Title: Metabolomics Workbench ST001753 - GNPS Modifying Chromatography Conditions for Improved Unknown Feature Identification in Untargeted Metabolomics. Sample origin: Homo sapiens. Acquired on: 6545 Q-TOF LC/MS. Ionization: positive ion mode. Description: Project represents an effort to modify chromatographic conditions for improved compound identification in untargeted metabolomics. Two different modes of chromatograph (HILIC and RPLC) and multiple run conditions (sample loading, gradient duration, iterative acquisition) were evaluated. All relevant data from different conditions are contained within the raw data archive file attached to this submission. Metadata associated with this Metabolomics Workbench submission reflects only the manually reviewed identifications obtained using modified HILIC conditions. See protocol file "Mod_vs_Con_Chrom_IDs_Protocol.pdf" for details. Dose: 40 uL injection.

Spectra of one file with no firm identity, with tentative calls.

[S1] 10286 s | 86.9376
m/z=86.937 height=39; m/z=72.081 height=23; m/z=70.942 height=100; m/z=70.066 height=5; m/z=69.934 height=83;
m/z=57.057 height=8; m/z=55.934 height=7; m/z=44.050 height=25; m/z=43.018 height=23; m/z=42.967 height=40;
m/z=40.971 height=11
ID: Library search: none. No formula scored well.

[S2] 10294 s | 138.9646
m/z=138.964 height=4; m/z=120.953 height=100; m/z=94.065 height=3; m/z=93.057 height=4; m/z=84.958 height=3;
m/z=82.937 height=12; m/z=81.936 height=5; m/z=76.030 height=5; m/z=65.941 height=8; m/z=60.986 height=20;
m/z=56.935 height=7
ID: Reads as inorganic or metal-containing ion.

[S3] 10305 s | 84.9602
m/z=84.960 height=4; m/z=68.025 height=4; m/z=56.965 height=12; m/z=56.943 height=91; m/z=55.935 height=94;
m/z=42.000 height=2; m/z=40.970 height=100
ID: Reads as inorganic or metal-containing ion.

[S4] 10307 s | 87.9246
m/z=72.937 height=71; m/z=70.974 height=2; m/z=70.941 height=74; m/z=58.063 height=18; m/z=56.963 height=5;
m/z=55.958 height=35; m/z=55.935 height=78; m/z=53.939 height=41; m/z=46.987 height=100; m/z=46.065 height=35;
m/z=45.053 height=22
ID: Reads as inorganic or metal-containing ion.

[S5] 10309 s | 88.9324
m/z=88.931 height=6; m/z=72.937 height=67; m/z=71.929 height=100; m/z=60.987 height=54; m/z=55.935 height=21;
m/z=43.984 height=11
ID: Reads as inorganic or metal-containing ion.

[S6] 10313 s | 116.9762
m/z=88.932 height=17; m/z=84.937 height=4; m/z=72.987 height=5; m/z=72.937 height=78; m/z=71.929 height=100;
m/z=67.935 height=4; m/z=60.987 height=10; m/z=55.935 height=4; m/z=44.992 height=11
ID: Reads as inorganic or metal-containing ion.

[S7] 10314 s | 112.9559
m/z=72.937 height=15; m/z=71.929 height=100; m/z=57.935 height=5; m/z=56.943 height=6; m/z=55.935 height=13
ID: Reads as inorganic or metal-containing ion.

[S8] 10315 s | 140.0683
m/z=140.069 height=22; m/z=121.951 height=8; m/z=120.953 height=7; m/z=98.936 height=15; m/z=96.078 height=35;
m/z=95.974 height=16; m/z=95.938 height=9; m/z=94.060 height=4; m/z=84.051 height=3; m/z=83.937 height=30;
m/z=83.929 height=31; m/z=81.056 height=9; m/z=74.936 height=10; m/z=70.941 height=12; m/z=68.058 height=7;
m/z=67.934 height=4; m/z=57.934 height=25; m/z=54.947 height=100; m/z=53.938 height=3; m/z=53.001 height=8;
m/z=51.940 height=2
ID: Ion formula probably C5H11NNaO2+. This spectrum alone may not be enough to confirm it. Some main peaks are unassigned, so the spectrum may be mixed.

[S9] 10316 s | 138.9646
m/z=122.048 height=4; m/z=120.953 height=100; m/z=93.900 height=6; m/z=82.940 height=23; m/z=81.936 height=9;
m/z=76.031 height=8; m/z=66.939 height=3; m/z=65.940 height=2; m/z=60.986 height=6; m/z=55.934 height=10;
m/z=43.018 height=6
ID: Reads as inorganic or metal-containing ion.

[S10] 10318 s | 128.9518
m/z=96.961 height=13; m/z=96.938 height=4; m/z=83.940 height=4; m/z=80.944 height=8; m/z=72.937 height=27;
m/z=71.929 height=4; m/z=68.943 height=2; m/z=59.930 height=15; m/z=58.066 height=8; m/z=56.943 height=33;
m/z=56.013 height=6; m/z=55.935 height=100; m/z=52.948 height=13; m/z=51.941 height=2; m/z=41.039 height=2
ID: Reads as inorganic or metal-containing ion.

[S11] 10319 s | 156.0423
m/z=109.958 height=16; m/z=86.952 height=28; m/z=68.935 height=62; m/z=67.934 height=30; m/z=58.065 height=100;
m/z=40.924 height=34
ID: Ion C3H11NO4P+, likely [M+H]+ of C3H10NO4P; structure open. Some main peaks are unassigned, so the spectrum may be mixed.

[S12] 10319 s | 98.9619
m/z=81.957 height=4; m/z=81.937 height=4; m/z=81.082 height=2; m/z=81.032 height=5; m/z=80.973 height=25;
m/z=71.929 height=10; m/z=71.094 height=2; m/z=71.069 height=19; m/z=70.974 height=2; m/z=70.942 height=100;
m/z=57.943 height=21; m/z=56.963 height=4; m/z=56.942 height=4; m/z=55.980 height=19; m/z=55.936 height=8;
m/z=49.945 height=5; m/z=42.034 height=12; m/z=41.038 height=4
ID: Reads as inorganic or metal-containing ion.

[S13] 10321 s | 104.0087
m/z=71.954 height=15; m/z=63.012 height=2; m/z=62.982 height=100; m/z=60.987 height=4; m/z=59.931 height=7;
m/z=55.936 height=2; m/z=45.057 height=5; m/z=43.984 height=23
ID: Reads as inorganic or metal-containing ion.

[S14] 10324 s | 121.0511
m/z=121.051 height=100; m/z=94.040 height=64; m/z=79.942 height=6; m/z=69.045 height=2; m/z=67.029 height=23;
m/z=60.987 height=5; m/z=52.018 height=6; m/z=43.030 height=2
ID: [M+H]+ of C5H4N4, probably Purine, c1ncc2nc[nH]c2n1.
Fragment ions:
- 52.018 = C3H2N+ loss of C2H3N3
- 67.029 = C3H3N2+ loss of C2H2N2
- 94.040 = C4H4N3+ loss of HCN
- 121.051 = C5H5N4+ precursor
Ranked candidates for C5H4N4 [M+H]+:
- 0.80 Purine, c1ncc2nc[nH]c2n1
- 0.04 4-aminopyrimidine-5-carbonitrile, N#Cc1cncnc1N
- 0.03 1H-pyrrolo[2,3-d]imidazol-5-imine, N=C1C=c2[nH]cnc2=N1
- 0.13 none of these

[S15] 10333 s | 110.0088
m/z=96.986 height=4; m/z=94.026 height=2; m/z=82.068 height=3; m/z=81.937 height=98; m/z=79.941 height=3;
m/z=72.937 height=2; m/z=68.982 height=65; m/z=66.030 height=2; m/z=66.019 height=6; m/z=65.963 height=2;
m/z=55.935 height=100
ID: Reads as inorganic or metal-containing ion.

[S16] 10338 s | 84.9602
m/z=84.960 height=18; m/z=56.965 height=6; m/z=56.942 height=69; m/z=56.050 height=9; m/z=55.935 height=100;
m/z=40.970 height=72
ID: Reads as inorganic or metal-containing ion.

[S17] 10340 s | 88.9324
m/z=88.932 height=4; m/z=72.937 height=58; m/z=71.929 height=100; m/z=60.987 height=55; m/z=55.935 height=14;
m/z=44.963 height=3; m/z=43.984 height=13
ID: Reads as inorganic or metal-containing ion.

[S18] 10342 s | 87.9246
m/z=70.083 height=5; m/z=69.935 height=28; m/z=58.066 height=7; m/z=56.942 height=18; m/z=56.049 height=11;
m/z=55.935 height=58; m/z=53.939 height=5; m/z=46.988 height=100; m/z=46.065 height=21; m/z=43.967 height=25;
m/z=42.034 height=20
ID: Reads as inorganic or metal-containing ion.

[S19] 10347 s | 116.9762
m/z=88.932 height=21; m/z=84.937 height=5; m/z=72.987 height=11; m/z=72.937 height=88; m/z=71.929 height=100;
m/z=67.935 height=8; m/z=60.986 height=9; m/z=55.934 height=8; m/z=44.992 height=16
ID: Reads as inorganic or metal-containing ion.

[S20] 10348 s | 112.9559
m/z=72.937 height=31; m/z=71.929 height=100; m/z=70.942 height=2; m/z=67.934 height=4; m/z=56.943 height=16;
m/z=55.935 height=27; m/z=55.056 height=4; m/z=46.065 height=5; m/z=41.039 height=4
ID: Reads as inorganic or metal-containing ion.

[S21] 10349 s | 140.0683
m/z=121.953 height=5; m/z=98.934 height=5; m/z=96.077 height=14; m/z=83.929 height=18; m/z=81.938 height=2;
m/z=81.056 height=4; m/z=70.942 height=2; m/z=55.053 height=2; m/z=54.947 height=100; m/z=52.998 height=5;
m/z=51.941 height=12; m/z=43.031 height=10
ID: Ion formula probably C5H11NNaO2+. This spectrum alone may not be enough to confirm it. Some main peaks are unassigned, so the spectrum may be mixed.

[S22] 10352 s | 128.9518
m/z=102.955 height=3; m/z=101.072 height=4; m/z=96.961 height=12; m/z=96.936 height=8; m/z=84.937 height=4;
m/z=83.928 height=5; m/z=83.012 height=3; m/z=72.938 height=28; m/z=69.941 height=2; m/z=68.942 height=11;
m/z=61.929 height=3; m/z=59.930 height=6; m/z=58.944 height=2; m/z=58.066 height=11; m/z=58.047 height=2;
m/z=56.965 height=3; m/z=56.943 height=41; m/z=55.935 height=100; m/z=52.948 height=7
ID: Reads as inorganic or metal-containing ion.
